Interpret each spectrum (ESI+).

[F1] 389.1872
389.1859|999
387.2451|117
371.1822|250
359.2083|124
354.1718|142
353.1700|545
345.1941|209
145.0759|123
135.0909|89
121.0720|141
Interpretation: Tentative composition C24H25N2O3+. A better scan would help confirm this. Eluted at 4.4 min.

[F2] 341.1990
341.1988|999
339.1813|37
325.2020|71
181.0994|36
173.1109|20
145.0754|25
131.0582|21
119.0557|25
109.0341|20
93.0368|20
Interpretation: No confident formula. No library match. Eluted at 4.6 min.

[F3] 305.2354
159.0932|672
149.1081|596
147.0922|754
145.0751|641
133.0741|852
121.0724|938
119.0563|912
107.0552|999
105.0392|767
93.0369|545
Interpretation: No confident formula. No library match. Eluted at 4.4 min.

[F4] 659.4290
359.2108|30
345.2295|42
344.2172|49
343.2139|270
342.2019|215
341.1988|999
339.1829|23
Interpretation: Tentative composition C40H60NaO6+. This ion alone may not settle the call. Eluted at 4.6 min.

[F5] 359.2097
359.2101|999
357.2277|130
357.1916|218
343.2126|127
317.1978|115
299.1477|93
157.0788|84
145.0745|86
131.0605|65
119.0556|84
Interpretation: Neutral losses: C2H2O to 317.1978. No confident formula. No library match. Eluted at 4.6 min.

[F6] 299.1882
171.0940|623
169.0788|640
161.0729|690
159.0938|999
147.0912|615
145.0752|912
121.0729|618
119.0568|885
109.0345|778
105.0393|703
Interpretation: No confident formula. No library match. Eluted at 4.6 min.

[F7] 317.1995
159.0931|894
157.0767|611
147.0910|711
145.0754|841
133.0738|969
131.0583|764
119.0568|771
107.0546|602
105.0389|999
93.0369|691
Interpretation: No confident formula. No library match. Eluted at 4.5 min.

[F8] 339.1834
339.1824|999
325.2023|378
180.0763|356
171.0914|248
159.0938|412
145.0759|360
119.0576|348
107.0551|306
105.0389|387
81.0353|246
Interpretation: Tentative composition C19H23N4O2+. A better scan would help confirm this. Eluted at 4.5 min.

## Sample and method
Species: Sarcophyton trocheliophorum
Mass spectrometer: maXis
Latitude and longitude as deposited: 7.54 N, 134.47 E
Extract: dichloromethane-methanol (1:1)
Material: soft coral tissue, dried
Method: C18 reverse phase, ESI positive, maXis
Data set: Sarcophyton coral samples from Palau
Tags: coral
